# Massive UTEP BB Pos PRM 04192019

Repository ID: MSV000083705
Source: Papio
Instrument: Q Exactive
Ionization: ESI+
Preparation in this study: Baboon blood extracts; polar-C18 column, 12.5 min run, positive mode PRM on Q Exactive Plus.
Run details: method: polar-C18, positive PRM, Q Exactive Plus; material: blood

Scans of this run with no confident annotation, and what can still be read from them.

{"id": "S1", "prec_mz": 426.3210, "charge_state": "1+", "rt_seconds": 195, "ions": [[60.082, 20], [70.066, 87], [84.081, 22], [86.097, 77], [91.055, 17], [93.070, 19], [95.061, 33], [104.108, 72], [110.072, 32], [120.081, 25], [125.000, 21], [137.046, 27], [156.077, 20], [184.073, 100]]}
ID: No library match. Formula: undetermined. Low-mass fragments fit 120.081 C8H10N+, 104.108 C5H14NO+, 95.061 C5H7N2+, 93.070 C7H9+, 91.055 C7H7+, 86.097 C5H12N+, 84.081 C5H10N+, 70.066 C4H8N+, 60.082 C3H10N+. Possible markers: 120.081 (phenylalanine immonium), 104.108 (choline), 91.055 (benzyl or tropylium).

{"id": "S2", "prec_mz": 372.3100, "charge_state": "1+", "rt_seconds": 195, "ions": [[58.066, 14, "C3H8N+"], [67.055, 11, "C5H7+"], [70.066, 46, "C4H8N+"], [72.081, 23, "C4H10N+"], [79.055, 11, "C6H7+"], [81.070, 12, "C6H9+"], [84.045, 22, "C4H6NO+"], [84.081, 39, "C5H10N+"], [86.060, 12, "C4H8NO+"], [86.097, 38, "C5H12N+"], [104.107, 40, "C5H14NO+"], [120.081, 41, "C8H10N+"], [140.068, 100], [184.073, 27]]}
ID: Best ion formula, uncertain: C21H42NO4+. This scan alone may not settle the call. Estimated probability 0.67.

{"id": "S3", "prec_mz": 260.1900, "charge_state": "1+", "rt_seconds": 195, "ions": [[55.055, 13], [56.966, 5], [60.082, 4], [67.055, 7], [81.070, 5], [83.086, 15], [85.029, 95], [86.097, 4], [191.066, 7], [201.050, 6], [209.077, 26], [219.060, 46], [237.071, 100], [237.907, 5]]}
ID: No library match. Formula: undetermined. Low-mass fragments fit 83.086 C6H11+, 81.070 C6H9+, 67.055 C5H7+, 55.055 C4H7+.

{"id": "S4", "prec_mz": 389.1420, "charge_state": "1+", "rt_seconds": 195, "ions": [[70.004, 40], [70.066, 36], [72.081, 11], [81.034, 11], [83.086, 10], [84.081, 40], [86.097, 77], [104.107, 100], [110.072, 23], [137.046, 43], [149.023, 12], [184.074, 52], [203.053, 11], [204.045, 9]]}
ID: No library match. Formula: undetermined. Low-mass fragments fit 104.107 C5H14NO+, 86.097 C5H12N+, 84.081 C5H10N+, 83.086 C6H11+, 72.081 C4H10N+, 70.066 C4H8N+. Possible markers: 104.107 (choline), 84.081 (lysine or pipecolate immonium), 70.066 (proline immonium).

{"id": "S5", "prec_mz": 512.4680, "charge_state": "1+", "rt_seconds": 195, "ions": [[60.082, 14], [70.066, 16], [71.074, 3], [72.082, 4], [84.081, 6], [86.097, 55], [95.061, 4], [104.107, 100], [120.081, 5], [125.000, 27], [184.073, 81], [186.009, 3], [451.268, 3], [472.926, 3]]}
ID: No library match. Formula: undetermined. Low-mass fragments fit 120.081 C8H10N+, 104.107 C5H14NO+, 86.097 C5H12N+, 84.081 C5H10N+, 70.066 C4H8N+, 60.082 C3H10N+. Possible markers: 104.107 (choline), 70.066 (proline immonium).

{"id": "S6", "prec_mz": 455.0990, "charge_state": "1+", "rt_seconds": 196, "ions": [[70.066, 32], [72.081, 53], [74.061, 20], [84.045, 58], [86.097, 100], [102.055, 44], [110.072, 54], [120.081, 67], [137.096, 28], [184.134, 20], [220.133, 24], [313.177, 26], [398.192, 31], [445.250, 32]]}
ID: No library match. Formula: undetermined. Low-mass fragments fit 120.081 C8H10N+, 102.055 C4H8NO2+, 86.097 C5H12N+, 84.045 C4H6NO+, 74.061 C3H8NO+, 72.081 C4H10N+, 70.066 C4H8N+. Possible markers: 120.081 (phenylalanine immonium), 84.045 (glutamate or glutamine fragment), 70.066 (proline immonium).

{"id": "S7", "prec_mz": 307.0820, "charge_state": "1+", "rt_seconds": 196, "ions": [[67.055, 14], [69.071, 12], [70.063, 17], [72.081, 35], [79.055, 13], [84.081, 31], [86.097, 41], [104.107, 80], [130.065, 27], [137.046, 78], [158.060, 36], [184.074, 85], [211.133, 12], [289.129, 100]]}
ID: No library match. Formula: undetermined. Low-mass fragments fit 104.107 C5H14NO+, 86.097 C5H12N+, 84.081 C5H10N+, 79.055 C6H7+, 72.081 C4H10N+, 69.071 C5H9+, 67.055 C5H7+. Possible markers: 104.107 (choline), 84.081 (lysine or pipecolate immonium).

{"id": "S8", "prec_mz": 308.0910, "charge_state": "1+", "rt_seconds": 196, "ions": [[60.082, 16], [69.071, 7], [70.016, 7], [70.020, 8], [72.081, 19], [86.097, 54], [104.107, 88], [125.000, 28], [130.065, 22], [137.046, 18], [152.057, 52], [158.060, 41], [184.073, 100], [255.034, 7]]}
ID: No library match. Formula: undetermined. Low-mass fragments fit 104.107 C5H14NO+, 86.097 C5H12N+, 72.081 C4H10N+, 69.071 C5H9+, 60.082 C3H10N+. Possible markers: 104.107 (choline).

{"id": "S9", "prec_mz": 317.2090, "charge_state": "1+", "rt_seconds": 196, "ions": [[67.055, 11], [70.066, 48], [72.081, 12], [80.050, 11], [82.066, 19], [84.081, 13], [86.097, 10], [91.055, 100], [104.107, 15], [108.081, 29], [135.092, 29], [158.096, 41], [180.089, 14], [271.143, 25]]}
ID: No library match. Formula: undetermined. Low-mass fragments fit 108.081 C7H10N+, 104.107 C5H14NO+, 91.055 C7H7+, 86.097 C5H12N+, 84.081 C5H10N+, 82.066 C5H8N+, 80.050 C5H6N+, 72.081 C4H10N+, 70.066 C4H8N+, 67.055 C5H7+. Possible markers: 91.055 (benzyl or tropylium), 70.066 (proline immonium).

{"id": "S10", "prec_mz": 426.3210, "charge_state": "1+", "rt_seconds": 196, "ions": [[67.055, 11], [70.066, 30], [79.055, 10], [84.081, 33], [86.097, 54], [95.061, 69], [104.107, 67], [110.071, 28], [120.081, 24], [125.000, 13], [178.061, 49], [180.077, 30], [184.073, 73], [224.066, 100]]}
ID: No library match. Formula: undetermined. Low-mass fragments fit 120.081 C8H10N+, 104.107 C5H14NO+, 95.061 C5H7N2+, 86.097 C5H12N+, 84.081 C5H10N+, 79.055 C6H7+, 70.066 C4H8N+, 67.055 C5H7+. Possible markers: 120.081 (phenylalanine immonium), 104.107 (choline), 84.081 (lysine or pipecolate immonium).

{"id": "S11", "prec_mz": 358.2950, "charge_state": "1+", "rt_seconds": 196, "ions": [[70.066, 100], [84.045, 8], [84.081, 7], [86.097, 22], [104.107, 17], [116.071, 24], [120.081, 8], [143.082, 7], [156.138, 7, "C9H18NO+"], [170.056, 25], [184.073, 18], [266.186, 24], [322.175, 9], [340.184, 8]]}
ID: Best ion formula, uncertain: C20H40NO4+. This scan alone may not settle the call. Estimated probability 0.85.

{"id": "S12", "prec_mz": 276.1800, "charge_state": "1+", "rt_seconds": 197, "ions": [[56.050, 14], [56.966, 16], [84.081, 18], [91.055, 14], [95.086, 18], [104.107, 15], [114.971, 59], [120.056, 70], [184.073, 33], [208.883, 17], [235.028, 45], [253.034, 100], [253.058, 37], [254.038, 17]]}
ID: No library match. Formula: undetermined. Low-mass fragments fit 104.107 C5H14NO+, 95.086 C7H11+, 91.055 C7H7+, 84.081 C5H10N+, 56.050 C3H6N+. Possible markers: 104.107 (choline), 84.081 (lysine or pipecolate immonium).

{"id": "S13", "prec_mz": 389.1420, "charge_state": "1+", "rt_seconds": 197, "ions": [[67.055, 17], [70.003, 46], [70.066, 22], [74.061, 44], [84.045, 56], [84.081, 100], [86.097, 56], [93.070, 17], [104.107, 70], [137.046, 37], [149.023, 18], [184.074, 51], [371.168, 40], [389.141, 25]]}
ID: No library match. Formula: undetermined. Low-mass fragments fit 104.107 C5H14NO+, 93.070 C7H9+, 86.097 C5H12N+, 84.081 C5H10N+, 84.045 C4H6NO+, 74.061 C3H8NO+, 70.066 C4H8N+, 67.055 C5H7+. Possible markers: 104.107 (choline), 84.081 (lysine or pipecolate immonium), 84.045 (glutamate or glutamine fragment).

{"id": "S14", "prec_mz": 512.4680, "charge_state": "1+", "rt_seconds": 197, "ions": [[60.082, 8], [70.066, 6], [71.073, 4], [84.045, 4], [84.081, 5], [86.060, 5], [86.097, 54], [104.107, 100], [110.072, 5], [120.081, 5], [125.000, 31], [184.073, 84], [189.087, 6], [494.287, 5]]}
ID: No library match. Formula: undetermined. Low-mass fragments fit 120.081 C8H10N+, 104.107 C5H14NO+, 86.097 C5H12N+, 86.060 C4H8NO+, 84.081 C5H10N+, 70.066 C4H8N+, 60.082 C3H10N+. Possible markers: 104.107 (choline).

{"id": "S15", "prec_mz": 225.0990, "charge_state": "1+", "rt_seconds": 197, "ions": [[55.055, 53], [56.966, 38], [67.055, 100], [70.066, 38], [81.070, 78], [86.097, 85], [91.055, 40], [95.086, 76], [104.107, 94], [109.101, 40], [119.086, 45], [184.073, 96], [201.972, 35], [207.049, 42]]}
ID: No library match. Ranked ion formulas (unconfirmed): C9H13N4O3+ (76% of fragment height). Low-mass fragments fit 109.101 C8H13+, 104.107 C5H14NO+, 95.086 C7H11+, 91.055 C7H7+, 86.097 C5H12N+, 81.070 C6H9+, 70.066 C4H8N+, 67.055 C5H7+, 55.055 C4H7+. Possible markers: 104.107 (choline), 91.055 (benzyl or tropylium), 70.066 (proline immonium).
